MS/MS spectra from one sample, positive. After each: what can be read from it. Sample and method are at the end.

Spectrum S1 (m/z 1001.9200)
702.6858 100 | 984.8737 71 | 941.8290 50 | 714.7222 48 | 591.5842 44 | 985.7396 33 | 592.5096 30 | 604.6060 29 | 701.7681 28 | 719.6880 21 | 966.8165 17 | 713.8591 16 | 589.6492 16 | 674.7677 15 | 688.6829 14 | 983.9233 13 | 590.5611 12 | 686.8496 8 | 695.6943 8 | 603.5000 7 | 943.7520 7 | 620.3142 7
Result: Ion formula probably C63H121N2O6+. Another ion of the same compound would help confirm this. RT 1756 s.

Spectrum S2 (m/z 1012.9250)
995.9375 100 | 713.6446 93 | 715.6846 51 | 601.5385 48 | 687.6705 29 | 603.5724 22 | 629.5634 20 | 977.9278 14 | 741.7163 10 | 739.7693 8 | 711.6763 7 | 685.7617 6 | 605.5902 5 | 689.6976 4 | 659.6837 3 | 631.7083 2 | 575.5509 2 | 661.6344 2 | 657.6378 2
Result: Composition C65H122NO6+; not identified further. Likely class: Glycerolipids. Confidence 0.99. RT 1757 s.
Fragment ions: m/z 601.5385 C36H73O6+ | m/z 603.5724 C40H75O3+ | m/z 685.7617 C49H97+ | m/z 689.6976 C50H89+ | m/z 713.6446 C47H85O4+ | m/z 715.6846 C47H89NO3+• | m/z 739.7693 C52H99O+

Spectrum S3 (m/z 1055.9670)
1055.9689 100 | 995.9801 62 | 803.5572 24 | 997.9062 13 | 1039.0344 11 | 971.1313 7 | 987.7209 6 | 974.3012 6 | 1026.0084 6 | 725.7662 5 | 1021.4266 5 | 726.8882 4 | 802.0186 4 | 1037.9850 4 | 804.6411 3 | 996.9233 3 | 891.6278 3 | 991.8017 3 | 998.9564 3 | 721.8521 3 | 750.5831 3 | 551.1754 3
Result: Ion formula probably C67H127N2O6+. Another ion of the same compound would help confirm this. Confidence 0.70. RT 1778 s.
Fragment ions: m/z 725.7662 C50H97N2+ | m/z 997.9062 C64H119NO6+• | m/z 1055.9689 C67H127N2O6+ (precursor)

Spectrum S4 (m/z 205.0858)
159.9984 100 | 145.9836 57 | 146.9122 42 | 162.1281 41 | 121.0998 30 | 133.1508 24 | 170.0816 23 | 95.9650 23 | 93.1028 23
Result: Ion formula probably C12H13O3+. This scan alone may not settle the call. RT 1822 s.

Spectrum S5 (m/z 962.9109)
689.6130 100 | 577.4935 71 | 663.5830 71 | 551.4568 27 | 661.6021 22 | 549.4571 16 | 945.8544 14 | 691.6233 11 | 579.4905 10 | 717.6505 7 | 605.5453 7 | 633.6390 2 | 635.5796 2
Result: Ion formula probably C61H120NO6+. This scan alone may not settle the call. Much of the strong signal is not assigned to this ion. RT 1784 s.

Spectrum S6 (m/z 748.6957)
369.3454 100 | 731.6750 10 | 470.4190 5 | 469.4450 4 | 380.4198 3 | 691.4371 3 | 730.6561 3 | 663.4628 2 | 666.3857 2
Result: Ion formula probably C51H90NO2+. Much of the strong signal is not assigned to this ion. RT 1767 s.

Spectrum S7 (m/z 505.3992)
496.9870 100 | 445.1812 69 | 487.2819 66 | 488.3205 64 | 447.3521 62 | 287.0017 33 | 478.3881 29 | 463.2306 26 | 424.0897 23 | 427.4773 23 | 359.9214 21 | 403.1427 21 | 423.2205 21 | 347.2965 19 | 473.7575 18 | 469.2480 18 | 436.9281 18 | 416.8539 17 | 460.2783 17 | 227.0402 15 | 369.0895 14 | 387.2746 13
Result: Ion formula probably C30H53N2O4+. This scan alone may not settle the call. Much of the strong signal is not assigned to this ion. RT 1762 s.

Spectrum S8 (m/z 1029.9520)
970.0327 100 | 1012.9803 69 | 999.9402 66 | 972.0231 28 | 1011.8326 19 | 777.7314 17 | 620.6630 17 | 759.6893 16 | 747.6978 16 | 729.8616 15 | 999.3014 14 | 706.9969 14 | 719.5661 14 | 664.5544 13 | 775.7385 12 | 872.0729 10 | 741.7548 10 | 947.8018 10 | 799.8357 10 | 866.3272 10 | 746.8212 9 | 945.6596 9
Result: Composition C65H125N2O6+; not identified further. Another ion of the same compound would help confirm this. RT 1781 s.

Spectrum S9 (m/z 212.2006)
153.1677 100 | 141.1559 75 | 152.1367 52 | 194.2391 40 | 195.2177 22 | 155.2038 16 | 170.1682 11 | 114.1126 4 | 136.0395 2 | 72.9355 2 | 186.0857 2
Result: Ion formula probably C13H26NO+. Much of the strong signal is not assigned to this ion. RT 1805 s.

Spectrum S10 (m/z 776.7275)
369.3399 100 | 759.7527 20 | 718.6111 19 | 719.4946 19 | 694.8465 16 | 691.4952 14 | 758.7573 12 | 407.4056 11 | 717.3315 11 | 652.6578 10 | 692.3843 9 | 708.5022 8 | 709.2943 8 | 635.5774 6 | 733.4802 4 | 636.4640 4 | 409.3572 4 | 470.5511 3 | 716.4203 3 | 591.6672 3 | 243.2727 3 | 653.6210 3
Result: Ion formula probably C53H94NO2+. This scan alone may not settle the call. RT 1802 s.

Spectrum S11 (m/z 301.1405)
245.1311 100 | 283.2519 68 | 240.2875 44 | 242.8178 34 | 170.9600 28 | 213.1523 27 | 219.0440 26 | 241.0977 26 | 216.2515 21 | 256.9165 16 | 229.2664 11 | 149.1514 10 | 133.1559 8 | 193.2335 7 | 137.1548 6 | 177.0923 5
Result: Ion formula probably C16H22NaO4+. This scan alone may not settle the call. RT 1787 s.

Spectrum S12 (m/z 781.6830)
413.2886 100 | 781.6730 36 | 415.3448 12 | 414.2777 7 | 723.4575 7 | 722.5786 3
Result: Ion formula probably C53H90NaO2+. Another ion of the same compound would help confirm this. Much of the strong signal is not assigned to this ion. RT 1801 s.

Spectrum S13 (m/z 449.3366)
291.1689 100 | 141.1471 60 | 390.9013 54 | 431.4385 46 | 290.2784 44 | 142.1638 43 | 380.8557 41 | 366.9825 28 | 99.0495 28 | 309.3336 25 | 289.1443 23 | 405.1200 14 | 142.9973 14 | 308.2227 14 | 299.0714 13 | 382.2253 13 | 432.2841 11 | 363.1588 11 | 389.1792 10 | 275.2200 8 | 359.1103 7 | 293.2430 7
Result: Ion formula probably C26H45N2O4+. Much of the strong signal is not assigned to this ion. RT 1799 s.

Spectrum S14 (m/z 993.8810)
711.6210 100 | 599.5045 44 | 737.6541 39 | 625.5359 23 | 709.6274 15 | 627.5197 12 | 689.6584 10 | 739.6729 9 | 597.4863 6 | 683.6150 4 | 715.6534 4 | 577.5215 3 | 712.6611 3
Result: Composition C63H118NaO6+; not identified further. This scan alone may not settle the call. RT 1782 s.

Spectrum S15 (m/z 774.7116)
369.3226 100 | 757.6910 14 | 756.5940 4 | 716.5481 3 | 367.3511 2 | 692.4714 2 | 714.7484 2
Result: Ion formula probably C53H92NO2+. This scan alone may not settle the call. Much of the strong signal is not assigned to this ion. RT 1770 s.

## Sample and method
Source: Homo sapiens
Acquired on: LTQ Orbitrap Velos
Sample metadata: method: positive ion mode lipidomics, LC-MS/MS; material: cultured cells (lipid extract); strain: Huh7 cell line; treatment: mock infection; time: 24 h post infection
Dataset: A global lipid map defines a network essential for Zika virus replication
Tags: lipidomics, Zika virus
MassIVE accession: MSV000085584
